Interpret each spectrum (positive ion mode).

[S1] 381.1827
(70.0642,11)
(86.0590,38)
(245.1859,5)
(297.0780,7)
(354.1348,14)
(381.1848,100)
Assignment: Low-mass fragments fit 86.0590 C4H8NO+, 70.0642 C4H8N+. Often a marker: 70.0642 (proline immonium); isomers are possible. RT 225 s.

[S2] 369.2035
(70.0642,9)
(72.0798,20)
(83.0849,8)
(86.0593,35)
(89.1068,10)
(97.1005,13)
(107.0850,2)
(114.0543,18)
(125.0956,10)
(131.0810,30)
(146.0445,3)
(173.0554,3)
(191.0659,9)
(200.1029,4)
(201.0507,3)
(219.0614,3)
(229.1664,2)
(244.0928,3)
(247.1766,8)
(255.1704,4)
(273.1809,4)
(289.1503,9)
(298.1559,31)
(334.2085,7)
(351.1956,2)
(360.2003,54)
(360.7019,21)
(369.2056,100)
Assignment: Low-mass fragments fit 97.1005 C7H13+, 86.0593 C4H8NO+, 72.0798 C4H10N+. RT 230 s.

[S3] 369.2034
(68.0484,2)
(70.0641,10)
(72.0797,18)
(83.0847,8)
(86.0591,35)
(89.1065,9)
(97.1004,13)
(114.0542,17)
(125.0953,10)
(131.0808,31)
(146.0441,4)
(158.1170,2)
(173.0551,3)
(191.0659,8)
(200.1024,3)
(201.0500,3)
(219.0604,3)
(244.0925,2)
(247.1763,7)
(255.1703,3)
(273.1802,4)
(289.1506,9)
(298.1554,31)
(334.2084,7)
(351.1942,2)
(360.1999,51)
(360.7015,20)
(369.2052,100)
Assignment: Low-mass fragments fit 97.1004 C7H13+, 86.0591 C4H8NO+, 72.0797 C4H10N+. RT 232 s.

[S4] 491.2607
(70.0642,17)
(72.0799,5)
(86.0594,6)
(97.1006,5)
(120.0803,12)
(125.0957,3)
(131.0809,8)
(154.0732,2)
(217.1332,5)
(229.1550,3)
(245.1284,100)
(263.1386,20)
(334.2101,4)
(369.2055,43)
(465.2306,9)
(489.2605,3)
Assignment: Tentative composition C28H33N4O4+. The selected precursor is its M+2 isotope peak. (p = 0.68). RT 237 s.

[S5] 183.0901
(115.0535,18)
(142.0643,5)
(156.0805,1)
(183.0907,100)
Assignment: Likely Harman, Cc1nccc2c1[nH]c1ccccc12 or a close isomer (C12H10N2, [M+H]+). (p = 0.83). RT 241 s.
Ranked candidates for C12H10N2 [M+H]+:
- 0.48 Harman, Cc1nccc2c1[nH]c1ccccc12
- 0.52 something else

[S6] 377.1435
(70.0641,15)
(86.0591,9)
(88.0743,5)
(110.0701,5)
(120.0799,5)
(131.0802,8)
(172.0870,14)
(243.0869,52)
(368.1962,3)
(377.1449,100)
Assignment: [M+H]+ of C17H20N4O6, probably Riboflavin, Cc1cc2nc3c(=O)[nH]c(=O)nc-3n(CC(O)C(O)C(O)CO)c2cc1C. (p = 0.87). RT 241 s.
Ranked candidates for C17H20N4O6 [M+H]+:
- 0.87 Riboflavin, Cc1cc2nc3c(=O)[nH]c(=O)nc-3n(CC(O)C(O)C(O)CO)c2cc1C
- 0.04 Cc1cc2nc(-c3nnco3)c(=O)n(CC(O)C(O)C(O)CO)c2cc1C
- 0.09 something else

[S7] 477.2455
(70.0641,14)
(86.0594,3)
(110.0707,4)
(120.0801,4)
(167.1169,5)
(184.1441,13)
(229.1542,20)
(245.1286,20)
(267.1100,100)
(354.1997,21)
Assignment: Ion C22H38KN4O5+, likely [M+K]+ of C22H38N4O5; structure open. This ion alone may not settle the call. (p = 0.73). RT 242 s.

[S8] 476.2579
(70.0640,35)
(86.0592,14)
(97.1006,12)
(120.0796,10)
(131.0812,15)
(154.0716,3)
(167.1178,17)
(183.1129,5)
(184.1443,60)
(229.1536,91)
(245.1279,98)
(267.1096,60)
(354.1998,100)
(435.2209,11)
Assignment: Low-mass fragments fit 97.1006 C7H13+, 86.0592 C4H8NO+, 70.0640 C4H8N+. Often a marker: 70.0640 (proline immonium); isomers are possible. RT 245 s.

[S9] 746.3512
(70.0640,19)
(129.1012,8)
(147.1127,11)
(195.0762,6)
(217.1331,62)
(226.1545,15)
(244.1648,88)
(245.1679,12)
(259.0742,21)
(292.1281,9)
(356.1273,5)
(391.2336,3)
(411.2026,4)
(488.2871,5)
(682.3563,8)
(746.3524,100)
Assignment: Ion C35H52N7O9S+, likely [M+H]+ of C35H51N7O9S; structure open. (p = 0.87). RT 246 s.
Ranked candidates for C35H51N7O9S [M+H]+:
- 0.20 CS(=O)CCC(NC(=O)C1CCC(=O)N1)C(=O)N1CCCC1C(=O)NC(Cc1ccccc1)C(=O)N1CCCC1C(=O)NC(CCCCN)C(=O)O (in silico)
- 0.80 something else

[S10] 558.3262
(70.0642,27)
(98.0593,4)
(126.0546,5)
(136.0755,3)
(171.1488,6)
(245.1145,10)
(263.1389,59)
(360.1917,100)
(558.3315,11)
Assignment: Likely CC(C)C(N)C(=O)NC(C(=O)N1CCCC1C(=O)N1CCCC1C(=O)NC(Cc1ccccc1)C(=O)O)C(C)C or a close isomer (C29H43N5O6, [M+H]+). (p = 0.74). RT 248 s.
Ranked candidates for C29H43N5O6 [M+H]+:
- 0.74 CC(C)C(N)C(=O)NC(C(=O)N1CCCC1C(=O)N1CCCC1C(=O)NC(Cc1ccccc1)C(=O)O)C(C)C
- 0.26 something else

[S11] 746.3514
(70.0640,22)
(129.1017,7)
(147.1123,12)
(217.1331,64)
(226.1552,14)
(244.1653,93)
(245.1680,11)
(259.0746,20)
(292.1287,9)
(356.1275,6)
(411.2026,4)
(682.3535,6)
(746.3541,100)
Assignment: Ion C35H52N7O9S+, likely [M+H]+ of C35H51N7O9S; structure open. Likely class: Polypeptides. (p = 0.87). RT 249 s.
Ranked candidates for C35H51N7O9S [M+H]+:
- 0.20 CS(=O)CCC(NC(=O)C1CCC(=O)N1)C(=O)N1CCCC1C(=O)NC(Cc1ccccc1)C(=O)N1CCCC1C(=O)NC(CCCCN)C(=O)O (in silico)
- 0.80 something else

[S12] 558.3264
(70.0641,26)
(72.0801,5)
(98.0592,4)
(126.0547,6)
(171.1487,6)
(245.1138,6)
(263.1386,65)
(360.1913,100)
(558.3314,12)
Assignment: Likely CC(C)C(N)C(=O)NC(C(=O)N1CCCC1C(=O)N1CCCC1C(=O)NC(Cc1ccccc1)C(=O)O)C(C)C or a close isomer (C29H43N5O6, [M+H]+). (p = 0.75). RT 249 s.
Ranked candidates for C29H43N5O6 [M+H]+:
- 0.75 CC(C)C(N)C(=O)NC(C(=O)N1CCCC1C(=O)N1CCCC1C(=O)NC(Cc1ccccc1)C(=O)O)C(C)C
- 0.25 something else

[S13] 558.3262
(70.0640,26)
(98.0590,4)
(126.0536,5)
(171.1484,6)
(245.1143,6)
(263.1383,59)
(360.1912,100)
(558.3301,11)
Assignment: Likely CC(C)C(N)C(=O)NC(C(=O)N1CCCC1C(=O)N1CCCC1C(=O)NC(Cc1ccccc1)C(=O)O)C(C)C or a close isomer (C29H43N5O6, [M+H]+). (p = 0.75). RT 250 s.
Ranked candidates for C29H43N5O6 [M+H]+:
- 0.75 CC(C)C(N)C(=O)NC(C(=O)N1CCCC1C(=O)N1CCCC1C(=O)NC(Cc1ccccc1)C(=O)O)C(C)C
- 0.25 something else

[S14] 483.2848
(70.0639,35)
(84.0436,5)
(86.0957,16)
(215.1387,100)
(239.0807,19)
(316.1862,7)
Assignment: Low-mass fragments fit 86.0957 C5H12N+, 70.0639 C4H8N+. Often a marker: 86.0957 (leucine or isoleucine immonium), 70.0639 (proline immonium); isomers are possible. RT 251 s.

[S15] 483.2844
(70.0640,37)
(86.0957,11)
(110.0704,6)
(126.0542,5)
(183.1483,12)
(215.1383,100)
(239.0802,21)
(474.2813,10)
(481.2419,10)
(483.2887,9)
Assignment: Low-mass fragments fit 86.0957 C5H12N+, 70.0640 C4H8N+. Often a marker: 70.0640 (proline immonium); isomers are possible. Formula candidates: C28H39N2O5+ (77% of fragment height). RT 252 s.

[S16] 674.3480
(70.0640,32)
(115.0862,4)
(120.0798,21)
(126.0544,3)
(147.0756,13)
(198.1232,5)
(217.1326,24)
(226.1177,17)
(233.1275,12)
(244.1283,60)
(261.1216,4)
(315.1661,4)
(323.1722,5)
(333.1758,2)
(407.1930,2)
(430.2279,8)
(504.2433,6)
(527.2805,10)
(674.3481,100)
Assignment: Tentatively CC(C)C(NC(=O)C(CO)NC(=O)C(CCC(N)=O)NC(=O)C1CCCN1C(=O)C1CCCN1C(=O)C(N)Cc1ccccc1)C(=O)O or a related isomer (C32H47N7O9, [M+H]+). Likely class: Polypeptides. (p = 0.52). RT 254 s.
Ranked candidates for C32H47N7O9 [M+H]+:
- 0.27 CC(C)C(NC(=O)C(CO)NC(=O)C(CCC(N)=O)NC(=O)C1CCCN1C(=O)C1CCCN1C(=O)C(N)Cc1ccccc1)C(=O)O
- 0.05 CC(N)C(=O)NC(C(=O)N1CCCC1C(=O)NC(Cc1ccc(O)cc1)C(=O)N1CCCC1C(=O)NC(CCC(N)=O)C(=O)O)C(C)C
- 0.04 CC(C)C(NC(=O)C1CCCN1C(=O)C(N)Cc1ccccc1)C(=O)NC(CO)C(=O)N1CCCC1C(=O)NC(CCC(N)=O)C(=O)O (in silico)
- 0.64 something else

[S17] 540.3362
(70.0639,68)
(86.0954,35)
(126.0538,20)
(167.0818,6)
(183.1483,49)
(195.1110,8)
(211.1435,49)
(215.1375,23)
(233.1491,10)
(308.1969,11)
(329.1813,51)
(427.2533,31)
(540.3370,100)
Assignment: Tentatively CCC(C)C(N)C(=O)N1CCCC1C(=O)N1CCCC1C(=O)NC(CC(C)C)C(=O)NC(C(=O)O)C(C)O or a related isomer (C26H45N5O7, [M+H]+). Likely class: Polypeptides. (p = 0.52). RT 255 s.
Ranked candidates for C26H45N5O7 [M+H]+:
- 0.28 CCC(C)C(N)C(=O)N1CCCC1C(=O)N1CCCC1C(=O)NC(CC(C)C)C(=O)NC(C(=O)O)C(C)O
- 0.03 CCC(C)C(N)C(=O)N1CCCC1C(=O)N1CCCC1C(=O)NC(C(=O)NC(C(=O)O)C(C)O)C(C)CC (in silico)
- 0.03 CC(C)CC(N)C(=O)N1CCCC1C(=O)N1CCCC1C(=O)NC(CC(C)C)C(=O)NC(C(=O)O)C(C)O (in silico)
- 0.66 something else

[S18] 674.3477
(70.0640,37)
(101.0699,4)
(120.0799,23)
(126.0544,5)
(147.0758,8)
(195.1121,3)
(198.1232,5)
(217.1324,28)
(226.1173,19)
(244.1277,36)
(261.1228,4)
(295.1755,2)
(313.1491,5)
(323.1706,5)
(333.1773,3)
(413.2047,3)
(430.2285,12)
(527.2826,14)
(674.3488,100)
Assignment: Tentatively CC(C)C(NC(=O)C(CO)NC(=O)C(CCC(N)=O)NC(=O)C1CCCN1C(=O)C1CCCN1C(=O)C(N)Cc1ccccc1)C(=O)O or a related isomer (C32H47N7O9, [M+H]+). (p = 0.52). RT 256 s.
Ranked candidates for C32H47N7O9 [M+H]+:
- 0.27 CC(C)C(NC(=O)C(CO)NC(=O)C(CCC(N)=O)NC(=O)C1CCCN1C(=O)C1CCCN1C(=O)C(N)Cc1ccccc1)C(=O)O
- 0.05 CC(N)C(=O)NC(C(=O)N1CCCC1C(=O)NC(Cc1ccc(O)cc1)C(=O)N1CCCC1C(=O)NC(CCC(N)=O)C(=O)O)C(C)C
- 0.04 CC(C)C(NC(=O)C1CCCN1C(=O)C(N)Cc1ccccc1)C(=O)NC(CO)C(=O)N1CCCC1C(=O)NC(CCC(N)=O)C(=O)O (in silico)
- 0.64 something else

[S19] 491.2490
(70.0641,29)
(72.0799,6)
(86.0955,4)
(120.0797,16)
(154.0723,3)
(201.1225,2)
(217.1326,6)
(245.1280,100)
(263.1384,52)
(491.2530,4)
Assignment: Low-mass fragments fit 72.0799 C4H10N+, 70.0641 C4H8N+. Often a marker: 70.0641 (proline immonium); isomers are possible. RT 256 s.

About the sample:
Sample origin: Burkholderia dolosa
MS platform: impact II
Sample: treatment: untreated control; time: 48 h; strain: AU0645; extract: solid-phase extraction; medium: LB
Dataset: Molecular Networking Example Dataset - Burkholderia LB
